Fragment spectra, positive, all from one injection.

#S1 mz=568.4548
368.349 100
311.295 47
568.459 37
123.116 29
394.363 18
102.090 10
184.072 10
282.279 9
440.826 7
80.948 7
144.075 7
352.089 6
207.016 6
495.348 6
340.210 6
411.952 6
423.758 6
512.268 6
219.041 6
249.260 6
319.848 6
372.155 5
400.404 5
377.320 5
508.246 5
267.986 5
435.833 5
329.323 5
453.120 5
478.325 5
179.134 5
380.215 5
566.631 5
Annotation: C33H62NO6+; most likely C33H61NO6 as [M+H]+. No structure assigned. A better scan would help confirm this. (p = 0.79). Elutes at 8.0 min.
Peaks:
m/z 102.090 C5H12NO+
m/z 123.116 C9H15+
m/z 282.279 C18H36NO+
m/z 311.295 C20H39O2+
m/z 340.210 C18H30NO5+
m/z 368.349 C23H46NO2+
m/z 394.363 C25H48NO2+
m/z 568.459 C33H62NO6+ precursor
Possible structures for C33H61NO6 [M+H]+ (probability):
CCCCCCCCCCCCCCCCCC(=O)OCCN1C(C)(C)CC(OC(=O)CCC(=O)O)CC1(C)C (in silico) (0.15)
something else (0.85)

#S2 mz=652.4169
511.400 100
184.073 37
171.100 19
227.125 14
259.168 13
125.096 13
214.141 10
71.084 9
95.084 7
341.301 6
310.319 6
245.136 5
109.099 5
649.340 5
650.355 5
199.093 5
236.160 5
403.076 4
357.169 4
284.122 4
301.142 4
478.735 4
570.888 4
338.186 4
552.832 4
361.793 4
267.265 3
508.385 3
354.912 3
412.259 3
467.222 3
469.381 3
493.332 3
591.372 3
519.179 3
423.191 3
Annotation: Best ion formula, uncertain: C32H63NO10P+. (p = 0.59). Elutes at 8.0 min.
Peaks:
m/z 125.096 C8H13O+
m/z 171.100 C9H15O3+
m/z 184.073 C5H15NO4P+
m/z 214.141 C11H20NO3+
m/z 245.136 C12H21O5+
m/z 259.168 C17H23O2+
m/z 341.301 C21H41O3+
m/z 511.400 C30H55O6+

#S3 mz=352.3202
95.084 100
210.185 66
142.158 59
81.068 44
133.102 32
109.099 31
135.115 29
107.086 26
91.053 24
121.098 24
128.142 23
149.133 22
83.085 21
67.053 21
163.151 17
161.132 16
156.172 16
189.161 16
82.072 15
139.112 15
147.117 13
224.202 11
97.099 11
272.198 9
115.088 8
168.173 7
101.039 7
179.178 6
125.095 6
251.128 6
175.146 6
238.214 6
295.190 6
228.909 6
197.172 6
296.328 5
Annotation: Best ion formula, uncertain: C22H42NO2+. (p = 0.80). Elutes at 8.1 min.
Peaks:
m/z 67.053 C5H7+
m/z 83.085 C6H11+
m/z 91.053 C7H7+
m/z 95.084 C7H11+
m/z 101.039 C8H5+
m/z 107.086 C8H11+
m/z 109.099 C8H13+
m/z 125.095 C8H13O+
m/z 128.142 C8H18N+
m/z 135.115 C10H15+
m/z 139.112 C9H15O+
m/z 142.158 C9H20N+
m/z 147.117 C11H15+
m/z 149.133 C11H17+
m/z 161.132 C12H17+
m/z 168.173 C11H22N+
m/z 175.146 C13H19+
m/z 179.178 C13H23+
m/z 210.185 C13H24NO+
m/z 238.214 C15H28NO+
m/z 296.328 C20H42N+ loss of C2O2

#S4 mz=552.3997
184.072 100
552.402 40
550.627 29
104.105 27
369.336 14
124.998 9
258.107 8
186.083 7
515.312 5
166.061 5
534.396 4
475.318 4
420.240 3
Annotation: Tentatively the lipid LPC 20:0 (C28H58NO7P, [M+H]+). (p = 0.59). Elutes at 8.2 min.
Peaks:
m/z 184.072 C5H15NO4P+
m/z 258.107 C8H21NO6P+
m/z 369.336 C23H45O3+
m/z 552.402 C28H59NO7P+ precursor

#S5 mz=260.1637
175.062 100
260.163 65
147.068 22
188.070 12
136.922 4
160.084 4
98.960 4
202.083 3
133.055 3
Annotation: Tentatively 2-heptyl-3-hydroxy-4(1H)-Quinolone, CCCCCCCc1nc2ccccc2c(O)c1O (C16H21NO2, [M+H]+). Likely class: Quinolines and derivatives. (p = 0.63). Elutes at 8.3 min.
Peaks:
m/z 147.068 C9H9NO+•
m/z 175.062 C10H9NO2+•
m/z 188.070 C11H10NO2+ loss of C5H12
m/z 260.163 C16H22NO2+ precursor
Possible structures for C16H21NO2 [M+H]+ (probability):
2-heptyl-3-hydroxy-4(1H)-Quinolone, CCCCCCCc1nc2ccccc2c(O)c1O (0.63)
2-heptan-2-yl-3-hydroxy-1H-quinolin-4-one, CCCCCC(C)c1[nH]c2ccccc2c(=O)c1O (0.05)
something else (0.32)

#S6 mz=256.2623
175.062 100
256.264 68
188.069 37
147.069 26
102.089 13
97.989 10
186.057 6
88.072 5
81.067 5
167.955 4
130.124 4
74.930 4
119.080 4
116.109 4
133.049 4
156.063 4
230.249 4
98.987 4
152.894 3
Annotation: The ion is C16H34NO+. A better scan would help confirm this. Much of the strong signal is not assigned to this ion. Elutes at 8.3 min.

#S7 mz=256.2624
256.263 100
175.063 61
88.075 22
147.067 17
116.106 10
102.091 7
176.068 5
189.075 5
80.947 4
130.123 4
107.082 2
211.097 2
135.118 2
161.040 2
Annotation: The ion is C16H34NO+. Elutes at 8.4 min.

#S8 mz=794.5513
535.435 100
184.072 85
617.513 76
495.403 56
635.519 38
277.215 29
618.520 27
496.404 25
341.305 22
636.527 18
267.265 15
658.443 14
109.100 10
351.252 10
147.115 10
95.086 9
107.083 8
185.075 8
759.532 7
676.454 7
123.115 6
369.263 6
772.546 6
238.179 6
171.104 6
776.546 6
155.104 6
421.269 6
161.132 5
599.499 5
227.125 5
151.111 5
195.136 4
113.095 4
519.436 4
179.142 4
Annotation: Losses from the precursor: C6H8O6 to 618.520. Low-mass fragments fit 161.132 C12H17+, 109.100 C8H13+, 95.086 C7H11+. No formula scored well. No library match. Elutes at 8.5 min.

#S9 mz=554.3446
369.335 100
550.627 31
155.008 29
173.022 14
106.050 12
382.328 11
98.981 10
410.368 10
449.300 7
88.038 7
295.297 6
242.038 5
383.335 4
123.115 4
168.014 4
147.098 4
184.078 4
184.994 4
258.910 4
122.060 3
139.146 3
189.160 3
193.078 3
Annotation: Probably LPS 20:0, C26H52NO9P, as [M+H]+. (p = 0.81). Elutes at 8.6 min.
Peaks:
m/z 88.038 C3H6NO2+
m/z 106.050 C3H8NO3+
m/z 295.297 C20H39O+
m/z 369.335 C23H45O3+
m/z 382.328 C23H44NO3+
m/z 449.300 C23H46O6P+

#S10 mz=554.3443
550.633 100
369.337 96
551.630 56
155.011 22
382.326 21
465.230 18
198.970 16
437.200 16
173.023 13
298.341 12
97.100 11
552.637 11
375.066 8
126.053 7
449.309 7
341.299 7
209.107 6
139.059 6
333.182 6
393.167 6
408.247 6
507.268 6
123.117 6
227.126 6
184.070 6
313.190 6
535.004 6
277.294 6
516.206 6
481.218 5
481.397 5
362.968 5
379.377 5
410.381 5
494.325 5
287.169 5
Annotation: Best ion formula, uncertain: C26H53NO9P+. Much of the strong signal is not assigned to this ion. Elutes at 8.6 min.

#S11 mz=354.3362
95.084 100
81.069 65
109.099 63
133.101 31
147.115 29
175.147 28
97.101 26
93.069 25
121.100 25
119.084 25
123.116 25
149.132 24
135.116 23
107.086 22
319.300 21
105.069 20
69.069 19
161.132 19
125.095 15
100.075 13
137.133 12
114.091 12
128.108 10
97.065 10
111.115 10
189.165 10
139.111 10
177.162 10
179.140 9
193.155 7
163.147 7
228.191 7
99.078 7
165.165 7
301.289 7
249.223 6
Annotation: C22H44NO2+; most likely C22H43NO2 as [M+H]+. No structure assigned. (p = 0.72). Elutes at 8.8 min.
Peaks:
m/z 69.069 C5H9+
m/z 81.069 C6H9+
m/z 93.069 C7H9+
m/z 95.084 C7H11+
m/z 97.065 C6H9O+
m/z 97.101 C7H13+
m/z 100.075 C5H10NO+
m/z 105.069 C8H9+
m/z 107.086 C8H11+
m/z 111.115 C8H15+
m/z 114.091 C6H12NO+
m/z 119.084 C9H11+
m/z 121.100 C9H13+
m/z 123.116 C9H15+
m/z 125.095 C8H13O+
m/z 133.101 C10H13+
m/z 135.116 C10H15+
m/z 139.111 C9H15O+
m/z 147.115 C11H15+
m/z 149.132 C11H17+
m/z 161.132 C12H17+
m/z 163.147 C12H19+
m/z 175.147 C13H19+
m/z 177.162 C13H21+
m/z 301.289 C22H37+ loss of 2 H2O + NH3
m/z 319.300 C22H39O+ loss of H2O + NH3

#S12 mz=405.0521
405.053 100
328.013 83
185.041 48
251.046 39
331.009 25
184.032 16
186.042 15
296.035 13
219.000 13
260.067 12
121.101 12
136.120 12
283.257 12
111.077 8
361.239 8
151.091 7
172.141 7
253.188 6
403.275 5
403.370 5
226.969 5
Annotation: C24H18ClS2+; most likely C24H18ClS2 as [M]+. No structure assigned. A better scan would help confirm this. (p = 0.83). Elutes at 8.9 min.
Peaks:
m/z 184.032 C12H8S+•
m/z 185.041 C12H9S+
m/z 219.000 C12H8ClS+
m/z 328.013 C18H13ClS2+•
m/z 405.053 C24H18ClS2+ precursor
Possible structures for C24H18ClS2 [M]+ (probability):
Clc1ccc(Sc2ccc([S+](c3ccccc3)c3ccccc3)cc2)cc1 (in silico) (0.15)
(4-chlorophenyl)-phenyl-(4-phenylsulfanylphenyl)sulfanium, Clc1ccc([S+](c2ccccc2)c2ccc(Sc3ccccc3)cc2)cc1 (0.06)
something else (0.79)

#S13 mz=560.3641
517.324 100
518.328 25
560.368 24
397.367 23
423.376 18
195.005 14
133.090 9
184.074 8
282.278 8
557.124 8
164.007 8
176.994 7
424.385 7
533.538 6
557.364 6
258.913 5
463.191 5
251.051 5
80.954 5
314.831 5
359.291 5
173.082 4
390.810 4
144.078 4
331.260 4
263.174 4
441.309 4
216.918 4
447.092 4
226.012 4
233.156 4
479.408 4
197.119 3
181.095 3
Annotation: Tentatively the lipid LPE 22:0 (C27H56NO7P, [M+Na]+). (p = 0.53). Elutes at 9.0 min.
Peaks:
m/z 164.007 C2H8NNaO4P+
m/z 184.074 C12H10NO+
m/z 282.278 C18H36NO+
m/z 397.367 C25H49O3+
m/z 423.376 C25H52NaO3+
m/z 517.324 C25H51NaO7P+ loss of C2H5N
m/z 560.368 C27H56NNaO7P+ precursor

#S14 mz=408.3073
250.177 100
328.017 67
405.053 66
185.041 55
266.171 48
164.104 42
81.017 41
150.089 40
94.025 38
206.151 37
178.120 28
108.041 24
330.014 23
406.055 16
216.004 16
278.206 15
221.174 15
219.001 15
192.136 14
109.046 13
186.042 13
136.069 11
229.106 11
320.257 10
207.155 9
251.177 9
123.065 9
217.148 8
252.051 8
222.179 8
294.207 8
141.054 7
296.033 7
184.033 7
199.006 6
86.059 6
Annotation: C22H43NNaO4+; most likely C22H43NO4 as [M+Na]+. No structure assigned. (p = 0.75). Elutes at 9.0 min.
Peaks:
m/z 81.017 CH5O4+
m/z 86.059 C4H8NO+
m/z 108.041 C4H7NNaO+
m/z 123.065 C4H11O4+
m/z 141.054 C7H9O3+
m/z 150.089 C7H13NNaO+
m/z 164.104 C8H15NNaO+
m/z 178.120 C9H17NNaO+
m/z 206.151 C11H21NNaO+
m/z 221.174 C11H25O4+
m/z 250.177 C13H25NNaO2+
m/z 266.171 C13H25NNaO3+
m/z 278.206 C15H29NNaO2+
m/z 320.257 C20H34NO2+ loss of C2H9NaO2

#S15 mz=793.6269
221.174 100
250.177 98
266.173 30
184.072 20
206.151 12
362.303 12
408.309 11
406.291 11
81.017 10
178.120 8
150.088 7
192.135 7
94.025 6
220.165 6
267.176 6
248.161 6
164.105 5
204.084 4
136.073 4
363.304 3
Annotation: Best ion formula, uncertain: C44H86N2NaO8+. Another ion of the same compound would help confirm this. (p = 0.72). Elutes at 9.1 min.
Peaks:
m/z 81.017 CH5O4+
m/z 94.025 C3H5NNaO+
m/z 150.088 C7H13NNaO+
m/z 164.105 C8H15NNaO+
m/z 178.120 C9H17NNaO+
m/z 192.135 C10H19NNaO+
m/z 220.165 C12H23NNaO+
m/z 221.174 C11H25O4+
m/z 248.161 C13H23NNaO2+

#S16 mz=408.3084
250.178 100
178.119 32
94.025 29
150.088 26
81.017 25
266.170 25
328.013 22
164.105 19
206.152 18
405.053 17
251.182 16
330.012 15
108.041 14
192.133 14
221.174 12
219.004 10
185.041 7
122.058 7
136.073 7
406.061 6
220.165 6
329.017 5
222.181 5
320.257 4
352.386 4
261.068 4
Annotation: C22H43NNaO4+; most likely C22H43NO4 as [M+Na]+. No structure assigned. A better scan would help confirm this. (p = 0.71). Elutes at 9.1 min.
Peaks:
m/z 81.017 CH5O4+
m/z 94.025 C3H5NNaO+
m/z 108.041 C4H7NNaO+
m/z 122.058 C5H9NNaO+
m/z 136.073 C6H11NNaO+
m/z 150.088 C7H13NNaO+
m/z 164.105 C8H15NNaO+
m/z 178.119 C9H17NNaO+
m/z 220.165 C12H23NNaO+
m/z 221.174 C11H25O4+
m/z 222.181 C12H25NNaO+
m/z 250.178 C13H25NNaO2+
m/z 266.170 C13H25NNaO3+

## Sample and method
MS platform: impact
Medium: SCFM1 with 0.5% porcine gastric mucin
Run type: medium control
Time: 72 h
Project: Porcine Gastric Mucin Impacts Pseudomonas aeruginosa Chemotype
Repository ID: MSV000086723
